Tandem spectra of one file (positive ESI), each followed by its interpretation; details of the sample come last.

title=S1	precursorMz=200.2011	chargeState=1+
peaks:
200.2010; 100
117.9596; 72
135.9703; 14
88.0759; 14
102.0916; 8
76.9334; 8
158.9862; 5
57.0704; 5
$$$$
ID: Likely formula C12H25NO ([M+H]+, ion C12H26NO+). It comes off at 647 s.

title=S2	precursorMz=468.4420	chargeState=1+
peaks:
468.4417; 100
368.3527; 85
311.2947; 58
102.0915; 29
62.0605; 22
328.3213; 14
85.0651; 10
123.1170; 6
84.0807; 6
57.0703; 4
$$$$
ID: Likely CCCCCCCCCCCCCCCCCC(=O)OCCN1C(C)(C)CC(O)CC1(C)C or a close isomer (C29H57NO3, [M+H]+). Likely class: Fatty Acyls. Confidence 0.72. It comes off at 649 s.
Assigned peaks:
m/z 468.4417 precursor
m/z 368.3527 C23H46NO2+ loss of C6H12O
m/z 328.3213 C20H42NO2+ loss of C9H16O
m/z 311.2947 C20H39O2+ loss of C9H19NO
m/z 123.1170 C9H15+
m/z 102.0915 C5H12NO+
m/z 85.0651 C5H9O+
m/z 84.0807 C5H10N+
m/z 62.0605 C2H8NO+
m/z 57.0703 C4H9+
Candidates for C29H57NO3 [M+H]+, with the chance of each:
CCCCCCCCCCCCCCCCCC(=O)OCCN1C(C)(C)CC(O)CC1(C)C: 72%
other: 28%

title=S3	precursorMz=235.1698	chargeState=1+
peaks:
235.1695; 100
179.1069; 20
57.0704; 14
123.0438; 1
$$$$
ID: [M+H]+ of C15H22O2, probably 3,5-Ditert-butyl-4-hydroxybenzaldehyde, CC(C)(C)c1cc(C=O)cc(C(C)(C)C)c1O. Confidence 0.88. It comes off at 661 s.
Assigned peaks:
m/z 235.1695 precursor
m/z 179.1069 C11H15O2+ loss of C4H8
m/z 123.0438 C7H7O2+ loss of C8H16
m/z 57.0704 C4H9+ loss of C11H14O2
Candidates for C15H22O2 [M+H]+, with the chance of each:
3,5-Ditert-butyl-4-hydroxybenzaldehyde, CC(C)(C)c1cc(C=O)cc(C(C)(C)C)c1O: 88%
3,5-Di-tert-butylsalicylaldehyde, CC(C)(C)c1cc(C=O)c(O)c(C(C)(C)C)c1: 6%
other: 6%

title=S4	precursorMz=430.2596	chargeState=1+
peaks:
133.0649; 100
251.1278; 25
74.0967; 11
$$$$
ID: Candidate ion formulas, none certain: C25H36NO5+ 0.83. Assuming C25H36NO5+: fragment formulas: 251.1278 C14H19O4+, 133.0649 C9H9O+, 74.0967 C4H12N+. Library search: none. It comes off at 662 s.

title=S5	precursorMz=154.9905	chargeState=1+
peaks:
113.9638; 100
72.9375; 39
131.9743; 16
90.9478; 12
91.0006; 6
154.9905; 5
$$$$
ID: Likely inorganic or metal-containing ion. Confidence 0.80. It comes off at 663 s.

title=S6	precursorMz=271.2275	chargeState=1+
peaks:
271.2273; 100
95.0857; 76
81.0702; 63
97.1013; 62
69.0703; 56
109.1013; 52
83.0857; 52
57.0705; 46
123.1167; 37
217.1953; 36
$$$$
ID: Ion formula C16H31O3+; adduct and structure open. Likely class: Fatty Acyls. Confidence 1.00. It comes off at 664 s.
Assigned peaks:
m/z 271.2273 precursor
m/z 217.1953 C16H25+ loss of 3 H2O
m/z 123.1167 C9H15+ loss of C7H16O3
m/z 109.1013 C8H13+ loss of C8H18O3
m/z 97.1013 C7H13+ loss of C9H18O3
m/z 95.0857 C7H11+ loss of C9H20O3
m/z 83.0857 C6H11+ loss of C10H20O3
m/z 81.0702 C6H9+ loss of C10H22O3
m/z 69.0703 C5H9+
m/z 57.0705 C4H9+

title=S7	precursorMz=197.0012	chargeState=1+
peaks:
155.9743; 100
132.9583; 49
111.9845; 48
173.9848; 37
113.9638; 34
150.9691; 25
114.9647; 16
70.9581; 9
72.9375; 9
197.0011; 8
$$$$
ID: Likely inorganic or metal-containing ion. Confidence 0.80. It comes off at 666 s.

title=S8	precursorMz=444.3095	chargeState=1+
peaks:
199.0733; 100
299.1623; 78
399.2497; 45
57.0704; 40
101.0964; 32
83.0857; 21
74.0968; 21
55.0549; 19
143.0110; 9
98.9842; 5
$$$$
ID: Tentative composition C20H47NO7P+. Likely class: Organic phosphoric acids and derivatives. Confidence 0.88. It comes off at 668 s.
Assigned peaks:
m/z 299.1623 C12H28O6P+ loss of C8H19NO
m/z 199.0733 C6H16O5P+
m/z 143.0110 C2H8O5P+
m/z 101.0964 C6H13O+
m/z 98.9842 H4O4P+
m/z 83.0857 C6H11+
m/z 57.0704 C4H9+
m/z 55.0549 C4H7+

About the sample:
Source: Bacteroides vulgatus
Mass spectrometer: Q Exactive
This injection: method: reverse phase C18, positive mode, Q Exactive; time: 120 h; extract: methanol-water 1:1; setting: anaerobic; medium: PBS 1x enriched with chemical compounds; material: bacterial culture
Dataset: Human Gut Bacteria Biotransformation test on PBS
